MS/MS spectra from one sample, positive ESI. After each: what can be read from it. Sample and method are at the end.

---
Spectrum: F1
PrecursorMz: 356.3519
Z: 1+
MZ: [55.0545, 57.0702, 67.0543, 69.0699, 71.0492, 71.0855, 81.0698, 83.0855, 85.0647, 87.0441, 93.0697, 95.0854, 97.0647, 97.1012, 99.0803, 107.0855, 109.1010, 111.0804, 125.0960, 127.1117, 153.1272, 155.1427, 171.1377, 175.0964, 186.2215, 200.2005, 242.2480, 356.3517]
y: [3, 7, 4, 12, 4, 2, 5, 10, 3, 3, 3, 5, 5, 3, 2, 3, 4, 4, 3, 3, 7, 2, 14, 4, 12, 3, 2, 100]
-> Ion formula probably C22H46NO2+. This scan alone may not settle the call. Retention time: 5.9 min.
Ranked candidates for C22H46NO2 [M]+: CCCCCCCCCC[N+](C)(C)CCCCCCCCCC(=O)O (in silico) 0.07 | something else 0.93
Assigned peaks: 55.0545 C4H7+ | 57.0702 C4H9+ | 67.0543 C5H7+ | 69.0699 C5H9+ | 71.0492 C4H7O+ | 71.0855 C5H11+ | 81.0698 C6H9+ | 83.0855 C6H11+ | 85.0647 C5H9O+ | 87.0441 C4H7O2+ | 93.0697 C7H9+ | 95.0854 C7H11+ | 97.0647 C6H9O+ | 97.1012 C7H13+ | 99.0803 C6H11O+ | 107.0855 C8H11+ | 109.1010 C8H13+ | 111.0804 C7H11O+ | 125.0960 C8H13O+ | 127.1117 C8H15O+ | 153.1272 C10H17O+ | 155.1427 C10H19O+ | 171.1377 C10H19O2+ | 186.2215 C12H28N+ | 200.2005 C12H26NO+ | 242.2480 C15H32NO+ | 356.3517 C22H46NO2+ precursor

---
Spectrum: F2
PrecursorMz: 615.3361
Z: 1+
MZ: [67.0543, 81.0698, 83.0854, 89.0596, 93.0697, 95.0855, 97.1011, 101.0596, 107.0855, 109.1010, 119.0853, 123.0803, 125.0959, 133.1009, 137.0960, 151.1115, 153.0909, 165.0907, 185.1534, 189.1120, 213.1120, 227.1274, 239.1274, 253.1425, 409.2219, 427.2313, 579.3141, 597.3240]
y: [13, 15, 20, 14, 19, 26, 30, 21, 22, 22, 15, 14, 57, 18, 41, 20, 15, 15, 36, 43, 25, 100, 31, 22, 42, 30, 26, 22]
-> Ion C31H51O12+, likely [M+H]+ of C31H50O12; structure open. This scan alone may not settle the call. Retention time: 5.9 min.
Assigned peaks: 67.0543 C5H7+ | 81.0698 C6H9+ | 83.0854 C6H11+ | 89.0596 C4H9O2+ | 93.0697 C7H9+ | 95.0855 C7H11+ | 97.1011 C7H13+ | 101.0596 C5H9O2+ | 107.0855 C8H11+ | 109.1010 C8H13+ | 119.0853 C9H11+ | 123.0803 C8H11O+ | 125.0959 C8H13O+ | 133.1009 C10H13+ | 137.0960 C9H13O+ | 151.1115 C10H15O+ | 153.0909 C9H13O2+ | 165.0907 C10H13O2+ | 185.1534 C11H21O2+ | 189.1120 C9H17O4+ | 213.1120 C11H17O4+ | 227.1274 C12H19O4+ | 239.1274 C13H19O4+ | 253.1425 C14H21O4+ | 409.2219 C22H33O7+ | 427.2313 C22H35O8+ | 579.3141 C31H47O10+

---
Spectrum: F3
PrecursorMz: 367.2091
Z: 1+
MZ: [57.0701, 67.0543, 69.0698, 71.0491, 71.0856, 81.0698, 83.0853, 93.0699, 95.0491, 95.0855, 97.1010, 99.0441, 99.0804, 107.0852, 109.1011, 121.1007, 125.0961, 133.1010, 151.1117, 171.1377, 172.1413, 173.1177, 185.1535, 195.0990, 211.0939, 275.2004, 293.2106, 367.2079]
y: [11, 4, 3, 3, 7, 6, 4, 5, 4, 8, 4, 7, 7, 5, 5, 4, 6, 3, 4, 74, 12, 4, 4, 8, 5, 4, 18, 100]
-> Ion C18H32NaO6+, likely [M+Na]+ of C18H32O6; structure open. Retention time: 5.9 min.
Assigned peaks: 57.0701 C4H9+ | 67.0543 C5H7+ | 69.0698 C5H9+ | 71.0491 C4H7O+ | 71.0856 C5H11+ | 81.0698 C6H9+ | 83.0853 C6H11+ | 93.0699 C7H9+ | 95.0491 C6H7O+ | 95.0855 C7H11+ | 97.1010 C7H13+ | 99.0441 C5H7O2+ | 99.0804 C6H11O+ | 107.0852 C8H11+ | 109.1011 C8H13+ | 121.1007 C9H13+ | 125.0961 C8H13O+ | 133.1010 C10H13+ | 151.1117 C10H15O+ | 171.1377 C10H19O2+ | 173.1177 C9H17O3+ | 185.1535 C11H21O2+ | 195.0990 C9H16NaO3+ | 211.0939 C9H16NaO4+ | 275.2004 C18H27O2+ | 293.2106 C18H29O3+ | 367.2079 C18H32NaO6+ precursor

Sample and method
Source given for the study: built environment
Mass spectrometer: Q Exactive
This injection: setting: research building; surface location: garbage_can; material: metal surface swab; method: C18 positive ESI Q Exactive Plus; extract: 50% ethanol
Data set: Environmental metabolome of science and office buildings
Keywords: built environment
Accession: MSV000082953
